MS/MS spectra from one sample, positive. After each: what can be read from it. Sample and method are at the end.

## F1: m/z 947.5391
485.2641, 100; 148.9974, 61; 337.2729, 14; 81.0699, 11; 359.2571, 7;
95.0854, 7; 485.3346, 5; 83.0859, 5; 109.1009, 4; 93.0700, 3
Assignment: Tentative composition C46H86NaO14P2+. Confidence 0.85. Elutes at 492 s.
Peaks:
- 485.2641 C23H43NaO7P+
- 359.2571 C23H35O3+
- 337.2729 C21H37O3+
- 148.9974 C2H7NaO4P+
- 95.0854 C7H11+
- 83.0859 C6H11+
- 81.0699 C6H9+

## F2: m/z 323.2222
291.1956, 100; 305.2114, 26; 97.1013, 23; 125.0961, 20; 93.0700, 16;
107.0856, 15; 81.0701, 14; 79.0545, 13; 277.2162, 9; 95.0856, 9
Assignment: A weak lead: FA 18:4;O2 methyl ester, C19H30O4, [M+H]+. Confidence 0.70. Elutes at 497 s.
Peaks:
- 305.2114 C19H29O3+ (loss of H2O)
- 291.1956 C18H27O3+ (loss of CH4O)
- 277.2162 C18H29O2+ (loss of CH2O2)
- 125.0961 C8H13O+
- 107.0856 C8H11+
- 97.1013 C7H13+
- 95.0856 C7H11+
- 93.0700 C7H9+
- 81.0701 C6H9+
- 79.0545 C6H7+

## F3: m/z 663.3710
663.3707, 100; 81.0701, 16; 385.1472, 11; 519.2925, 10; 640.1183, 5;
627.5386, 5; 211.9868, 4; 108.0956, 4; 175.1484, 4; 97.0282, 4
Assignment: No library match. Formula: undetermined. By mass alone: 97.0282 C5H5O2+, 81.0701 C6H9+. Elutes at 503 s.

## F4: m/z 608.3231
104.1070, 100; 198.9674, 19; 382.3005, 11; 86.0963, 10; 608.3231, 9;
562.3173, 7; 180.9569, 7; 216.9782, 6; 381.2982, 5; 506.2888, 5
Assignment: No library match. Tentative formulas, best first: C30H51NNaO8S+ (89% of fragment height). By mass alone: 104.1070 C5H14NO+, 86.0963 C5H12N+. Possible markers: 104.1070 (choline). Elutes at 505 s.

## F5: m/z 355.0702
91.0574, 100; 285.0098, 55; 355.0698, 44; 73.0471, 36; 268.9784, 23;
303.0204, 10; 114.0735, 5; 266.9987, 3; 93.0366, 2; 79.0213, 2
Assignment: Likely siloxane background ion. Confidence 0.95. Elutes at 502 s.

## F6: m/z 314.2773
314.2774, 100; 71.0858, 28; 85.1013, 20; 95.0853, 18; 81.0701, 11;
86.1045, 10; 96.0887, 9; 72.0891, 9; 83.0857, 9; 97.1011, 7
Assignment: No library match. Formula: undetermined. By mass alone: 97.1011 C7H13+, 95.0853 C7H11+, 85.1013 C6H13+, 83.0857 C6H11+, 81.0701 C6H9+, 71.0858 C5H11+. Elutes at 504 s.

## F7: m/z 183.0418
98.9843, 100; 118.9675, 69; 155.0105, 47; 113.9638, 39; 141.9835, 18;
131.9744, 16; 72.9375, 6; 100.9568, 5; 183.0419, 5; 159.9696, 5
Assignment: C5H12O5P+; most likely C5H11O5P as [M+H]+. No structure assigned. Confidence 0.84. Elutes at 492 s.
Chance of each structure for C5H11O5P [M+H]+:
- ethyl oxiran-2-ylmethyl hydrogen phosphate, CCOP(=O)(O)OCC1CO1 (0.19)
- CCOP1(=O)OCC(CO)O1 (in silico) (0.09)
- CCOP1(=O)OCC(O)CO1 (in silico) (0.03)
- something else (0.69)
Peaks:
- 183.0419 precursor
- 155.0105 C3H8O5P+ (loss of C2H4)
- 98.9843 H4O4P+ (loss of C5H8O)

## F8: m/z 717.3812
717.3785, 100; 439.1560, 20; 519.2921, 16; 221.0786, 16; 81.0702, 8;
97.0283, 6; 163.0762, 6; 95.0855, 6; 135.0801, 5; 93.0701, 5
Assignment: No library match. Formula: undetermined. By mass alone: 135.0801 C9H11O+, 97.0283 C5H5O2+, 95.0855 C7H11+, 93.0701 C7H9+, 81.0702 C6H9+. Elutes at 496 s.

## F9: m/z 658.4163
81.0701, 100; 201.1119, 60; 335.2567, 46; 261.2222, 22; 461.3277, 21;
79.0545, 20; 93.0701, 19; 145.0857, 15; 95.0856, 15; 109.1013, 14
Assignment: C34H60NO11+; most likely C34H56O11 as [M+NH4]+. No structure assigned. Confidence 0.84. Elutes at 495 s.
Peaks:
- 461.3277 C28H45O5+
- 261.2222 C18H29O+
- 201.1119 C10H17O4+
- 145.0857 C7H13O3+
- 109.1013 C8H13+
- 95.0856 C7H11+
- 93.0701 C7H9+
- 81.0701 C6H9+
- 79.0545 C6H7+

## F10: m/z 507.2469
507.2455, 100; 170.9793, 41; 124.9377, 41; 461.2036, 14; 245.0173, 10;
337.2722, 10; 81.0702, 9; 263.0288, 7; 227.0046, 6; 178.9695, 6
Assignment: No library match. Formula: undetermined. Neutral losses: C2H6O to 461.2036. By mass alone: 81.0702 C6H9+. Elutes at 495 s.

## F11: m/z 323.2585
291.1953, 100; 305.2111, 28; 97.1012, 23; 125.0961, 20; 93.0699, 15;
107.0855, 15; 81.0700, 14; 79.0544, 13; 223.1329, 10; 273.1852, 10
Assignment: Tentative composition C20H35O3+. Much of the strong signal is not assigned to this ion. Elutes at 499 s.

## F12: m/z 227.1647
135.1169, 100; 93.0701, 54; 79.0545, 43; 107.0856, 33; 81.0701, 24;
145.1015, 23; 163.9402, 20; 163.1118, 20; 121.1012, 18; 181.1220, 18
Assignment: A weak lead: FA 11:2;O ethyl ester, C13H22O3, [M+H]+. Confidence 0.54. Elutes at 496 s.
Peaks:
- 181.1220 C11H17O2+ (loss of C2H6O)
- 163.1118 C11H15O+ (loss of C2H8O2)
- 145.1015 C11H13+ (loss of C2H10O3)
- 135.1169 C10H15+ (loss of C3H8O3)
- 107.0856 C8H11+
- 93.0701 C7H9+
- 81.0701 C6H9+
- 79.0545 C6H7+

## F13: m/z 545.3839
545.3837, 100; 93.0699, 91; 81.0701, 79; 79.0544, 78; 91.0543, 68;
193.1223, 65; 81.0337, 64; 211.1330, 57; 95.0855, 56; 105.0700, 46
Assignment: Tentative composition C33H53O6+. Elutes at 500 s.
Peaks:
- 545.3837 precursor
- 211.1330 C12H19O3+
- 193.1223 C12H17O2+
- 105.0700 C8H9+
- 95.0855 C7H11+
- 93.0699 C7H9+
- 91.0543 C7H7+
- 81.0701 C6H9+
- 81.0337 C5H5O+
- 79.0544 C6H7+

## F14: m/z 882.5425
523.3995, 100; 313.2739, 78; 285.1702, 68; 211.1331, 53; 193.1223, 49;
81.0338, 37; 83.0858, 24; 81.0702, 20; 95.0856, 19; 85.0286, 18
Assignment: C43H80NO17+; most likely C43H76O17 as [M+NH4]+. No structure assigned. Confidence 0.81. Elutes at 494 s.
Peaks:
- 523.3995 C31H55O6+
- 313.2739 C19H37O3+
- 285.1702 C15H25O5+
- 211.1331 C12H19O3+
- 193.1223 C12H17O2+
- 95.0856 C7H11+
- 85.0286 C4H5O2+
- 83.0858 C6H11+
- 81.0702 C6H9+
- 81.0338 C5H5O+

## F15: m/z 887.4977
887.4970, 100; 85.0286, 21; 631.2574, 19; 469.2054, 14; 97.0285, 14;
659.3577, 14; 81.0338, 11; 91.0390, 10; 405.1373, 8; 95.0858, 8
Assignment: C43H76NaO17+; most likely C43H76O17 as [M+Na]+. No structure assigned. Confidence 0.73. Elutes at 492 s.
Peaks:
- 887.4970 precursor
- 631.2574 C27H44NaO15+
- 405.1373 C15H26NaO11+
- 97.0285 C5H5O2+
- 95.0858 C7H11+
- 91.0390 C3H7O3+
- 85.0286 C4H5O2+
- 81.0338 C5H5O+

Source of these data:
Listed for the study as a whole: Homo sapiens, Solanum lycopersicum
MS platform: Q Exactive
Study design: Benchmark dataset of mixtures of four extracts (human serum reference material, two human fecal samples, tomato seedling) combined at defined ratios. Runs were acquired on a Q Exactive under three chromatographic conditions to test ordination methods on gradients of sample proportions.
Material: mixture of extracts
Extract: 70/30 methanol/water, SPE
Group: mixture percent fecal 1_fecal 2_tomato_serum: 0_0_75_25
Method: C18-polar chromatography, positive mode, Q Exactive
Project: Gradient benchmark dataset for ordination methods (q-Orbitrap data only)
MassIVE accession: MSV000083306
